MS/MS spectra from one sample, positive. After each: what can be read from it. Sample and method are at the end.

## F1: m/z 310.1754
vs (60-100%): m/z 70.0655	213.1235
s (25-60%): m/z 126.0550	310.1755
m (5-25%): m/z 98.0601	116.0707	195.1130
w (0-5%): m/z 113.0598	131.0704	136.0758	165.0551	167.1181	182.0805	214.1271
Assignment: Likely Pro-Pro-Pro, O=C(O)C1CCCN1C(=O)C1CCCN1C(=O)C1CCCN1 or a close isomer (C15H23N3O4, [M+H]+). Class: Polypeptides. RT = 37 s.
Ranked candidates for C15H23N3O4 [M+H]+: Pro-Pro-Pro, O=C(O)C1CCCN1C(=O)C1CCCN1C(=O)C1CCCN1: 79% | other: 21%
Peak assignments: m/z 70.0655 C4H8N+ | m/z 98.0601 C5H8NO+ | m/z 116.0707 C5H10NO2+ | m/z 126.0550 C6H8NO2+ | m/z 167.1181 C9H15N2O+ | m/z 195.1130 C10H15N2O2+ | m/z 213.1235 C10H17N2O3+ | m/z 310.1755 C15H24N3O4+ (precursor)

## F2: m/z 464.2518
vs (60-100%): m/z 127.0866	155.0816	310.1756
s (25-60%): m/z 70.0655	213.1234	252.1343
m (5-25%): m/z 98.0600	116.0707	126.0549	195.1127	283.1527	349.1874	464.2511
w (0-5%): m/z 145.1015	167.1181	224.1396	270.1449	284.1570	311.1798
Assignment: Likely NCC(=O)N1CCCC1C(=O)N1CCCC1C(=O)N1CCCC1C(=O)N1CCCC1C(=O)O or a close isomer (C22H33N5O6, [M+H]+). RT = 37 s.
Ranked candidates for C22H33N5O6 [M+H]+: NCC(=O)N1CCCC1C(=O)N1CCCC1C(=O)N1CCCC1C(=O)N1CCCC1C(=O)O: 75% | other: 25%
Peak assignments: m/z 70.0655 C4H8N+ | m/z 98.0600 C5H8NO+ | m/z 116.0707 C5H10NO2+ | m/z 126.0549 C6H8NO2+ | m/z 127.0866 C6H11N2O+ | m/z 155.0816 C7H11N2O2+ | m/z 167.1181 C9H15N2O+ | m/z 195.1127 C10H15N2O2+ | m/z 213.1234 C10H17N2O3+ | m/z 224.1396 C11H18N3O2+ | m/z 252.1343 C12H18N3O3+ | m/z 310.1756 C15H24N3O4+ | m/z 349.1874 C17H25N4O4+ | m/z 464.2511 C22H34N5O6+ (precursor)

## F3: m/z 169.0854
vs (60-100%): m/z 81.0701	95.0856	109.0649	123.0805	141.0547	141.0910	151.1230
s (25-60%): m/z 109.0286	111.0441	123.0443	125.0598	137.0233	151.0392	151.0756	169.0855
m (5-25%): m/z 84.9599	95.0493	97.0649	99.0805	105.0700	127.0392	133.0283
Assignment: C9H13O3+; most likely C9H12O3 as [M+H]+. No structure assigned. RT = 37 s.
Peak assignments: m/z 81.0701 C6H9+ | m/z 95.0493 C6H7O+ | m/z 95.0856 C7H11+ | m/z 97.0649 C6H9O+ | m/z 99.0805 C6H11O+ | m/z 105.0700 C8H9+ | m/z 109.0286 C6H5O2+ | m/z 109.0649 C7H9O+ | m/z 111.0441 C6H7O2+ | m/z 123.0443 C7H7O2+ | m/z 125.0598 C7H9O2+ | m/z 127.0392 C6H7O3+ | m/z 141.0547 C7H9O3+ | m/z 141.0910 C8H13O2+ | m/z 151.0756 C9H11O2+ | m/z 169.0855 C9H13O3+ (precursor)

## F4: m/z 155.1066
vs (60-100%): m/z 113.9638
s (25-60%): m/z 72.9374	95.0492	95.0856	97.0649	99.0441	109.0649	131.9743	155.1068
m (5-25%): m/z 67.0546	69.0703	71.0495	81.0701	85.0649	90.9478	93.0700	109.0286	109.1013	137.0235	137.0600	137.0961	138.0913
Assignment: C9H15O2+; most likely C9H14O2 as [M+H]+. No structure assigned. RT = 38 s.
Peak assignments: m/z 67.0546 C5H7+ | m/z 69.0703 C5H9+ | m/z 71.0495 C4H7O+ | m/z 81.0701 C6H9+ | m/z 85.0649 C5H9O+ | m/z 93.0700 C7H9+ | m/z 95.0492 C6H7O+ | m/z 95.0856 C7H11+ | m/z 97.0649 C6H9O+ | m/z 99.0441 C5H7O2+ | m/z 109.0649 C7H9O+ | m/z 109.1013 C8H13+ | m/z 137.0961 C9H13O+ | m/z 155.1068 C9H15O2+ (precursor)

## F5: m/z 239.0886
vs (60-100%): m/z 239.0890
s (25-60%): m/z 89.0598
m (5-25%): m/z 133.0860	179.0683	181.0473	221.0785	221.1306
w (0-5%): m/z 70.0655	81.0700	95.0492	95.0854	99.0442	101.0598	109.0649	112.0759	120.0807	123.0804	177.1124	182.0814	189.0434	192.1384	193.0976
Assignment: C10H16NaO5+; most likely C10H16O5 as [M+Na]+. No structure assigned. RT = 38 s.
Peak assignments: m/z 81.0700 C6H9+ | m/z 89.0598 C4H9O2+ | m/z 95.0492 C6H7O+ | m/z 95.0854 C7H11+ | m/z 99.0442 C5H7O2+ | m/z 101.0598 C5H9O2+ | m/z 109.0649 C7H9O+ | m/z 179.0683 C8H12NaO3+ | m/z 181.0473 C7H10NaO4+ | m/z 221.0785 C10H14NaO4+ | m/z 239.0890 C10H16NaO5+ (precursor)

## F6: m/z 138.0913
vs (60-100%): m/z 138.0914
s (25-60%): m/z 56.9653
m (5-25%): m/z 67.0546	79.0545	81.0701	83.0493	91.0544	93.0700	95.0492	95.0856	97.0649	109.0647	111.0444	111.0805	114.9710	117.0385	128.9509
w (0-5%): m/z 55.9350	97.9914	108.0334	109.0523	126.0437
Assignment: The ion is C8H12NO+. RT = 39 s

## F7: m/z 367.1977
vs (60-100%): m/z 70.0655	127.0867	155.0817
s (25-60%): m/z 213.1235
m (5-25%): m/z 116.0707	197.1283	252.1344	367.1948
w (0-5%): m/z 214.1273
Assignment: [M+H]+ of C17H26N4O5; a weak lead is NCC(=O)N1CCCC1C(=O)N1CCCC1C(=O)N1CCCC1C(=O)O or something close to it. Class: Polypeptides. RT = 39 s.
Ranked candidates for C17H26N4O5 [M+H]+: NCC(=O)N1CCCC1C(=O)N1CCCC1C(=O)N1CCCC1C(=O)O: 65% | other: 35%
Peak assignments: m/z 70.0655 C4H8N+ | m/z 116.0707 C5H10NO2+ | m/z 127.0867 C6H11N2O+ | m/z 155.0817 C7H11N2O2+ | m/z 197.1283 C10H17N2O2+ | m/z 213.1235 C10H17N2O3+ | m/z 252.1344 C12H18N3O3+ | m/z 367.1948 C17H27N4O5+ (precursor)

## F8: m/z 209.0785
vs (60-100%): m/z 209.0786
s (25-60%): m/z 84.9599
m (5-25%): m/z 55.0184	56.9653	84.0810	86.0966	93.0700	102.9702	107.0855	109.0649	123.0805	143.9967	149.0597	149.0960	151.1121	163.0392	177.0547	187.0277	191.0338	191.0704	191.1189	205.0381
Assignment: Small ions: 107.0855 C8H11+, 93.0700 C7H9+, 55.0184 C3H3O+. Formula: undetermined. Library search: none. RT = 39 s

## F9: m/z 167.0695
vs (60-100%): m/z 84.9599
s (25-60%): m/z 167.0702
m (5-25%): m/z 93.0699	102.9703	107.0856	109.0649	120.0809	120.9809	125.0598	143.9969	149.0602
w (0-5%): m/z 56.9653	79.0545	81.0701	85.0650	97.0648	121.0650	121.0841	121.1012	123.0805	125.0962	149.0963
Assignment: Small ions: 107.0856 C8H11+, 93.0699 C7H9+. Formula: undetermined. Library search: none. RT = 40 s

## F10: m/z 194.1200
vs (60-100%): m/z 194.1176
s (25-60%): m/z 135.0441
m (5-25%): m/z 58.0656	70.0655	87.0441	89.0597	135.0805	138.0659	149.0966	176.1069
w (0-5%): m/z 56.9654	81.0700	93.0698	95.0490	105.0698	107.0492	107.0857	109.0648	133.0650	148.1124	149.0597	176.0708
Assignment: Small ions: 149.0966 C10H13O+, 89.0597 C4H9O2+, 58.0656 C3H8N+. Formula: undetermined. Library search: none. RT = 40 s

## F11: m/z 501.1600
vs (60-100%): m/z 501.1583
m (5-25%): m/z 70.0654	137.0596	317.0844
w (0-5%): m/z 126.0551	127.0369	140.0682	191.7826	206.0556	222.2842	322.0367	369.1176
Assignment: Precursor loses C5H8O4 to 369.1176. Small ions: 70.0654 C4H8N+. Formula: undetermined. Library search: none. RT = 40 s

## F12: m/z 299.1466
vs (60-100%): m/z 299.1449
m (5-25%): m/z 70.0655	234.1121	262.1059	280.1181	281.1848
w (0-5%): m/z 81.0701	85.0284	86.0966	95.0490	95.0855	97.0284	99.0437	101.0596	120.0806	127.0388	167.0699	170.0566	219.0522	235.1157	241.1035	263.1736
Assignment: Small ions: 120.0806 C8H10N+, 95.0855 C7H11+, 86.0966 C5H12N+, 85.0284 C4H5O2+, 81.0701 C6H9+, 70.0655 C4H8N+. Formula: undetermined. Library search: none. RT = 41 s

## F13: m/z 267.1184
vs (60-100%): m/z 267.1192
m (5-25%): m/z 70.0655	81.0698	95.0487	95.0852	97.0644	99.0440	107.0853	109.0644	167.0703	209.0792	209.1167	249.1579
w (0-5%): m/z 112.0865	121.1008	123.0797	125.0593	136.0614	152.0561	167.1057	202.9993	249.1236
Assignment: Small ions: 112.0865 C5H10N3+, 107.0853 C8H11+, 95.0852 C7H11+, 81.0698 C6H9+, 70.0655 C4H8N+. Formula: undetermined. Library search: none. RT = 41 s

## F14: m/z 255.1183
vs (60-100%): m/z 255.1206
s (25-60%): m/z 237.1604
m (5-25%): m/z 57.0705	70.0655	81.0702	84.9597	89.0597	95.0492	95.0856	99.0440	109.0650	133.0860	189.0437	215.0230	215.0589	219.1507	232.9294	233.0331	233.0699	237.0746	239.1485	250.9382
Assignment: Small ions: 89.0597 C4H9O2+, 81.0702 C6H9+, 70.0655 C4H8N+, 57.0705 C4H9+. Formula: undetermined. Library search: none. RT = 41 s

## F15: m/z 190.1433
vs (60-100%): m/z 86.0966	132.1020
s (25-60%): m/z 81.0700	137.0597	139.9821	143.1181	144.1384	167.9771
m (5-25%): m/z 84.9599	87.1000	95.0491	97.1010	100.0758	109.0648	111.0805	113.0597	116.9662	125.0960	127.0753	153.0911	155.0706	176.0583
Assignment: Ion formula probably C9H20NO3+. RT = 42 s.
Peak assignments: m/z 81.0700 C6H9+ | m/z 86.0966 C5H12N+ | m/z 95.0491 C6H7O+ | m/z 97.1010 C7H13+ | m/z 100.0758 C5H10NO+ | m/z 109.0648 C7H9O+ | m/z 111.0805 C7H11O+ | m/z 113.0597 C6H9O2+ | m/z 127.0753 C7H11O2+ | m/z 132.1020 C6H14NO2+ | m/z 144.1384 C8H18NO+

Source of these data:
Organism or sample type: Homo sapiens
Instrument: Q Exactive
Method: C18 positive ESI, Q Exactive
Extract: ethanol-water (9:1)
Material: oral cavity
Clinical group: healthy
Project: Amerindians UrbanizationGradient
Accession: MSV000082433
